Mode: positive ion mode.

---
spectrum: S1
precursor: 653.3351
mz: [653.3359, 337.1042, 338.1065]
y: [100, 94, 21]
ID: Ion formula probably C28H54NaO15+. This ion alone may not settle the call. Estimated probability 0.73. Retention time: 2.8 min.

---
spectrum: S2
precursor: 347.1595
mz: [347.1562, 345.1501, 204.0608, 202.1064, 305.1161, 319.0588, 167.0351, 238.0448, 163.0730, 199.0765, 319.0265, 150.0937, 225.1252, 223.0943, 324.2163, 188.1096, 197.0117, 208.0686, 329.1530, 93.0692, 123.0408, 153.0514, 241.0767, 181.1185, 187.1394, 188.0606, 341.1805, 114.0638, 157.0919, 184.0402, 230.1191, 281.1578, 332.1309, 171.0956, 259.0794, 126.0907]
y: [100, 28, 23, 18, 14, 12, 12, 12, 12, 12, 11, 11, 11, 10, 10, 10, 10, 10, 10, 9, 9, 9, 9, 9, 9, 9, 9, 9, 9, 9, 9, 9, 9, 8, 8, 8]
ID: Ion formula probably C16H24N2NaO5+. This ion alone may not settle the call. Retention time: 2.6 min.

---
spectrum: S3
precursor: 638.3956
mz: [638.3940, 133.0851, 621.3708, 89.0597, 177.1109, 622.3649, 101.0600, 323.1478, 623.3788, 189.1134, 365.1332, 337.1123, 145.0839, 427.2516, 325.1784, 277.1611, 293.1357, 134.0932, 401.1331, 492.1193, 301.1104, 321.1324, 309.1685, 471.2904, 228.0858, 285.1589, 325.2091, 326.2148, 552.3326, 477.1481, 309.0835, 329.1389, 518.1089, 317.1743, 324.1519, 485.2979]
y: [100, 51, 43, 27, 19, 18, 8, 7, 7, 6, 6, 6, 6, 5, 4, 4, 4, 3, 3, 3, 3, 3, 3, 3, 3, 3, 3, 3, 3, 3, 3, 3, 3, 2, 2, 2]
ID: Ion formula probably C27H60NO15+. Likely class: Glycerolipids. Estimated probability 0.78. Retention time: 2.7 min.
Assigned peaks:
- 89.0597 C4H9O2+
- 101.0600 C5H9O2+
- 133.0851 C6H13O3+
- 177.1109 C8H17O4+
- 189.1134 C12H15NO+•
- 228.0858 C10H14NO5+
- 293.1357 C16H21O5+
- 301.1104 C10H21O10+
- 309.1685 C17H25O5+
- 317.1743 C19H25O4+
- 321.1324 C17H21O6+
- 323.1478 C17H23O6+
- 325.1784 C21H25O3+
- 326.2148 C14H32NO7+
- 329.1389 C19H21O5+
- 337.1123 C13H21O10+
- 552.3326 C26H50NO11+ (loss of CH10O4)
- 621.3708 C27H57O15+ (loss of NH3)
- 622.3649 C26H56NO15+ (loss of CH4)
- 638.3940 C27H60NO15+ (precursor)

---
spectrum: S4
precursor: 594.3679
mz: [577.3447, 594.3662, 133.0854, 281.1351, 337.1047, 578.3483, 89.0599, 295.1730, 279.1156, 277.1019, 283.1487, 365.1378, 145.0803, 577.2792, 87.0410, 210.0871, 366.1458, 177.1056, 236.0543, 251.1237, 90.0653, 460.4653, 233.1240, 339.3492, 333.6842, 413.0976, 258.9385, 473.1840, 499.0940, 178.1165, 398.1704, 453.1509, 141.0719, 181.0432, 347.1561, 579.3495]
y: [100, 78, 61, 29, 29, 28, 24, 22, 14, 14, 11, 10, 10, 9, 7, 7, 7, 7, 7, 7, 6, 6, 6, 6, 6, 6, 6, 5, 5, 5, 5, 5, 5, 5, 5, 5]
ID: C25H56NO14+; most likely C25H52O14 as [M+NH4]+. No structure assigned. A better scan would help confirm this. Estimated probability 0.88. Retention time: 2.6 min.
Assigned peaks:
- 89.0599 C4H9O2+
- 133.0854 C6H13O3+
- 236.0543 C11H10NO5+
- 283.1487 C22H19+
- 295.1730 C13H27O7+
- 347.1561 C12H27O11+
- 577.3447 C25H53O14+ (loss of NH3)
- 594.3662 C25H56NO14+ (precursor)

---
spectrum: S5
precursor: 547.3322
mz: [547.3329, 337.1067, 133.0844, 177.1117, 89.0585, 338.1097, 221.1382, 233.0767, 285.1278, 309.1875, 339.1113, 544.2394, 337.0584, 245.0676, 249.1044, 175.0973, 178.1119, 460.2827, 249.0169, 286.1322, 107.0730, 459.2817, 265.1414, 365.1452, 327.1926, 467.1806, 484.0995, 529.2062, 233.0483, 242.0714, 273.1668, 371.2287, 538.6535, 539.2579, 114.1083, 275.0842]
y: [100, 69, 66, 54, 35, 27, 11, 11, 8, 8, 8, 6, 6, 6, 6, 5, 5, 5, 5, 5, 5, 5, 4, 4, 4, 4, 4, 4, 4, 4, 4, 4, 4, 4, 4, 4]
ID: Ion formula C24H51O13+; adduct and structure open. Estimated probability 1.00. Retention time: 2.8 min.
Assigned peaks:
- 89.0585 C4H9O2+
- 133.0844 C6H13O3+
- 177.1117 C8H17O4+
- 221.1382 C10H21O5+
- 233.0483 C5H13O10+
- 265.1414 C15H21O4+
- 273.1668 C14H25O5+
- 309.1875 C14H29O7+
- 371.2287 C16H35O9+
- 459.2817 C20H43O11+ (loss of C4H8O2)
- 547.3329 C24H51O13+ (precursor)

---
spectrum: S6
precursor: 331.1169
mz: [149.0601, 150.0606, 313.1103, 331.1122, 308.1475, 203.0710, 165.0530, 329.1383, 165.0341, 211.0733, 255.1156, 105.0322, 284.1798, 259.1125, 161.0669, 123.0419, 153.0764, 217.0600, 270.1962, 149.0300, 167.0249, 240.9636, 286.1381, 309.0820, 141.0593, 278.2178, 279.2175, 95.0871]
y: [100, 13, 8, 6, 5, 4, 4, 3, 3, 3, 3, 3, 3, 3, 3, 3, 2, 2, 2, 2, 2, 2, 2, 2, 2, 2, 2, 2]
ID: C18H19O6+; most likely C18H18O6 as [M+H]+. No structure assigned. Estimated probability 0.84. Retention time: 2.7 min.
Assigned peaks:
- 149.0601 C9H9O2+

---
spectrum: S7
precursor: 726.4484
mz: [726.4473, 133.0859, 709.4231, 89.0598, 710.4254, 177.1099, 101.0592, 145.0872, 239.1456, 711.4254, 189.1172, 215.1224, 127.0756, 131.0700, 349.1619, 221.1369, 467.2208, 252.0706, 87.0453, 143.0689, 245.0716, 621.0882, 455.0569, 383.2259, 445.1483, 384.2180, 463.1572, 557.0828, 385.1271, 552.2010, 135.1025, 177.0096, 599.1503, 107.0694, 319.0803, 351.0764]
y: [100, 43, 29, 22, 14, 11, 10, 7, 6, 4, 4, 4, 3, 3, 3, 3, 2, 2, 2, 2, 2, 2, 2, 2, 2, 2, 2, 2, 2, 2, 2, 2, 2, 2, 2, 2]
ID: C31H68NO17+; most likely C31H64O17 as [M+NH4]+. No structure assigned. Estimated probability 0.78. Retention time: 2.8 min.
Possible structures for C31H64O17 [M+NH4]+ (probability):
- OCCOCCOCCOCCOCCOCCOCCOCC(O)COCCOCCOCCOCCOCCOCCOCCO (in silico) 10%
- none of these 90%
Assigned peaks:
- 89.0598 C4H9O2+
- 101.0592 C5H9O2+
- 127.0756 C7H11O2+
- 131.0700 C6H11O3+
- 133.0859 C6H13O3+
- 143.0689 C7H11O3+
- 221.1369 C10H21O5+
- 252.0706 C8H14NO8+
- 349.1619 C19H25O6+
- 383.2259 C17H35O9+
- 384.2180 C23H30NO4+
- 709.4231 C31H65O17+ (loss of NH3)
- 726.4473 C31H68NO17+ (precursor)

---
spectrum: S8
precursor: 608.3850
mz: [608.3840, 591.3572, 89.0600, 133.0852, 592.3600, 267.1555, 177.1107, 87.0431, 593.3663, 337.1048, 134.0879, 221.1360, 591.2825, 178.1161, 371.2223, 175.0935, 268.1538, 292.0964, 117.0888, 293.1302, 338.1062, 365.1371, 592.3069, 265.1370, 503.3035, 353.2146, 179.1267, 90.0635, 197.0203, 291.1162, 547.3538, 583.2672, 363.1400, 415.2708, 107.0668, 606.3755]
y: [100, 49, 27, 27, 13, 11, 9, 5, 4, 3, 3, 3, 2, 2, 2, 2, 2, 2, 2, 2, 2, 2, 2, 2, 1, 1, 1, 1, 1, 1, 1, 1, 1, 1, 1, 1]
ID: Likely HO-PEG13-OH, OCCOCCOCCOCCOCCOCCOCCOCCOCCOCCOCCOCCOCCO (C26H54O14, [M+NH4]+). Estimated probability 0.83. Retention time: 2.8 min.
Possible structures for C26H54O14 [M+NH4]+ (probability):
- HO-PEG13-OH, OCCOCCOCCOCCOCCOCCOCCOCCOCCOCCOCCOCCOCCO 83%
- none of these 17%
Assigned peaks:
- 87.0431 C4H7O2+
- 89.0600 C4H9O2+ (*CCOCCO)
- 133.0852 C6H13O3+ (*CCOCCOCCO)
- 177.1107 C8H17O4+ (*CCOCCOCCOCCO)
- 221.1360 C10H21O5+ (*CCOCCOCCOCCOCCO)
- 591.3572 C26H55O14+ (loss of NH3)
- 608.3840 C26H58NO14+ (precursor)

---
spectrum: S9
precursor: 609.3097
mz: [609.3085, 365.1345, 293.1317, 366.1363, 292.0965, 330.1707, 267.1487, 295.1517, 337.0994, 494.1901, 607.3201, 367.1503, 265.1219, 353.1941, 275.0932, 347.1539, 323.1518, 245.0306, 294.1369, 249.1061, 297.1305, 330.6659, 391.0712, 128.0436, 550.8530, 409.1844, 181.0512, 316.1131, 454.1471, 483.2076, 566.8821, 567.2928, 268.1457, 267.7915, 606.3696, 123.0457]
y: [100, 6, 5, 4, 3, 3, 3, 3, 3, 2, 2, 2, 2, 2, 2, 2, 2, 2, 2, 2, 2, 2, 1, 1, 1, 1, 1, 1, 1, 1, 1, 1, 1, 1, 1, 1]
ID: Ion formula C26H50NaO14+; adduct and structure open. This ion alone may not settle the call. Retention time: 2.7 min.

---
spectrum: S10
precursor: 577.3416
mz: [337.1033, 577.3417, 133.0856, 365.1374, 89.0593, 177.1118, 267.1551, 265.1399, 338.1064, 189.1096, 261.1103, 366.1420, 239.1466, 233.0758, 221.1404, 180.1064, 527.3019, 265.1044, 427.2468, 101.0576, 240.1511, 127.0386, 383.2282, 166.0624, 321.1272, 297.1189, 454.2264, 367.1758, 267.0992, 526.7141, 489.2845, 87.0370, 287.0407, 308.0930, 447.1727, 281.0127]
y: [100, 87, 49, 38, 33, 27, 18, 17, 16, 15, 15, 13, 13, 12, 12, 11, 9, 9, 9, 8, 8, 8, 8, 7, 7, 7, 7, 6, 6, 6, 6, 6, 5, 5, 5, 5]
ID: Ion formula probably C25H53O14+. A better scan would help confirm this. Retention time: 2.6 min.

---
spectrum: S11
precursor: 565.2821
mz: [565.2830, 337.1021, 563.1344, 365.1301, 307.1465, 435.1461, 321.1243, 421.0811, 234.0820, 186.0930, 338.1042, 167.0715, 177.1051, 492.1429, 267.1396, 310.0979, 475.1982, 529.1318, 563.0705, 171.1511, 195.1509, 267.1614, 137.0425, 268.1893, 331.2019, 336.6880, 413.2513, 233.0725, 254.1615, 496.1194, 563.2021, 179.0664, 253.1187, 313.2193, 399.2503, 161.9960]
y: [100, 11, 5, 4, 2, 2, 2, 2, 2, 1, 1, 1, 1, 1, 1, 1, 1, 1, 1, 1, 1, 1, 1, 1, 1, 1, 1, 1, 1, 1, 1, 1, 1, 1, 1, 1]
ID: Ion formula C24H46NaO13+; adduct and structure open. This ion alone may not settle the call. Retention time: 2.6 min.

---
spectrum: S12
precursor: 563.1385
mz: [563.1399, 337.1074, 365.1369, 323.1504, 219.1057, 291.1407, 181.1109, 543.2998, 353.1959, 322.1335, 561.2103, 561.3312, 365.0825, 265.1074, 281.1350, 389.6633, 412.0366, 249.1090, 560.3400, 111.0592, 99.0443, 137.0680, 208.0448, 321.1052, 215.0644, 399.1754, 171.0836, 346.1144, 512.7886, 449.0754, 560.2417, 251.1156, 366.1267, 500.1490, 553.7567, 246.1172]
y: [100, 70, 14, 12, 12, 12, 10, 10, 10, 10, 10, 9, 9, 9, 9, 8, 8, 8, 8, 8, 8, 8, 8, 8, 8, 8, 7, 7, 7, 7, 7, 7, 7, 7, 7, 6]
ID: Ion formula probably C24H28NaO14+. A better scan would help confirm this. Retention time: 2.6 min.

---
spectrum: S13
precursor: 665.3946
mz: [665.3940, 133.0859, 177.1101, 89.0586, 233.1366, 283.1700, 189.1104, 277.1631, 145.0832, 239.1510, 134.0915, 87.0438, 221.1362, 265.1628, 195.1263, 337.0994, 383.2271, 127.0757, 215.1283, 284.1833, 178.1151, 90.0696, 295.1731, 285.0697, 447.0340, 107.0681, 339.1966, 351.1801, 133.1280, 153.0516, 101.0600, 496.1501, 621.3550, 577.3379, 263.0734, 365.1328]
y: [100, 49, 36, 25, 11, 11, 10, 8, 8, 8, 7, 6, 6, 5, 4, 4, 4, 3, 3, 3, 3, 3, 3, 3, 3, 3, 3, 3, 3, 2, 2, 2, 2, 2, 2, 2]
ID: C29H61O16+; most likely C29H60O16 as [M+H]+. No structure assigned. Estimated probability 0.79. Retention time: 2.8 min.
Assigned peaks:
- 87.0438 C4H7O2+
- 89.0586 C4H9O2+
- 101.0600 C5H9O2+
- 127.0757 C7H11O2+
- 133.0859 C6H13O3+
- 189.1104 C9H17O4+
- 215.1283 C11H19O4+
- 221.1362 C10H21O5+
- 233.1366 C11H21O5+
- 263.0734 C10H15O8+
- 265.1628 C12H25O6+
- 277.1631 C13H25O6+
- 283.1700 C19H23O2+
- 295.1731 C13H27O7+
- 339.1966 C22H27O3+
- 351.1801 C19H27O6+
- 383.2271 C17H35O9+
- 577.3379 C25H53O14+ (loss of C4H8O2)
- 665.3940 C29H61O16+ (precursor)

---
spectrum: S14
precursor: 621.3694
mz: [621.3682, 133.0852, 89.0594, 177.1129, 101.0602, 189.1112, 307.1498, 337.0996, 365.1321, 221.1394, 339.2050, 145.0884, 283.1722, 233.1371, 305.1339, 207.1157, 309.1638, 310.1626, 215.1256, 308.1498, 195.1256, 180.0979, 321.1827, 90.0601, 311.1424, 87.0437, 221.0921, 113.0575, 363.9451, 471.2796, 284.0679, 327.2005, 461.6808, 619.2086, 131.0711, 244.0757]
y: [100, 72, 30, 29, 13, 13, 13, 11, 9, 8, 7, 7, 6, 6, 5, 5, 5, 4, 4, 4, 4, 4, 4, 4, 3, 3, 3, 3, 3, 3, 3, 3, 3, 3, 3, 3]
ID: Ion formula probably C27H57O15+. Estimated probability 0.58. Retention time: 2.7 min.
Possible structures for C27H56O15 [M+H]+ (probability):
- OCCOCCOCCOCCOCCOCCOCCOCCOCCOCCOCCOCOCCOCCO 21%
- COC(O)COCCOCCOCCOCCOCCOCCOCCOCCOCCOCCOCCOCCO 5%
- none of these 74%
Assigned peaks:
- 87.0437 C4H7O2+
- 89.0594 C4H9O2+
- 101.0602 C5H9O2+
- 133.0852 C6H13O3+
- 189.1112 C9H17O4+
- 207.1157 C16H15+
- 215.1256 C11H19O4+
- 233.1371 C11H21O5+
- 283.1722 C12H27O7+
- 309.1638 C24H21+
- 311.1424 C23H19O+
- 321.1827 C22H25O2+
- 327.2005 C14H31O8+
- 471.2796 C21H43O11+
- 621.3682 C27H57O15+ (precursor)

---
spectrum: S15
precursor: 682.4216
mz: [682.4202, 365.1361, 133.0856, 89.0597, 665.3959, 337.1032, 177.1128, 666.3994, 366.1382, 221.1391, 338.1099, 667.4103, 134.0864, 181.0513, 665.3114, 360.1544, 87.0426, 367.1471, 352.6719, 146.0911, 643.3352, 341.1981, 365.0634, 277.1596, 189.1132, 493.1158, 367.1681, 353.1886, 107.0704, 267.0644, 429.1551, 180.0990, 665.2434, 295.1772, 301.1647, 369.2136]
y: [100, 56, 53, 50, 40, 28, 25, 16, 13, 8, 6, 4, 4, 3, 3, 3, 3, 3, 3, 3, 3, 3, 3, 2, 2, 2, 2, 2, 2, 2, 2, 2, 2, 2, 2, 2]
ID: C29H64NO16+; most likely C29H60O16 as [M+NH4]+. No structure assigned. A better scan would help confirm this. Estimated probability 0.71. Retention time: 2.8 min.
Assigned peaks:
- 87.0426 C4H7O2+
- 89.0597 C4H9O2+
- 133.0856 C6H13O3+
- 177.1128 C8H17O4+
- 221.1391 C10H21O5+
- 277.1596 C20H21O+
- 353.1886 C26H25O+
- 665.3959 C29H61O16+ (loss of NH3)
- 682.4202 C29H64NO16+ (precursor)

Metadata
Organism or sample type: Homo sapiens
MS platform: maXis
Preparation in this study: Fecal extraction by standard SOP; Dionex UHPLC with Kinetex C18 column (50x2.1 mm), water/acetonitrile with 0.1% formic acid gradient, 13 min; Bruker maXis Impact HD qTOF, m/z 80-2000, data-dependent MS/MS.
Material: feces
Dataset: Danone fermentation study
MassIVE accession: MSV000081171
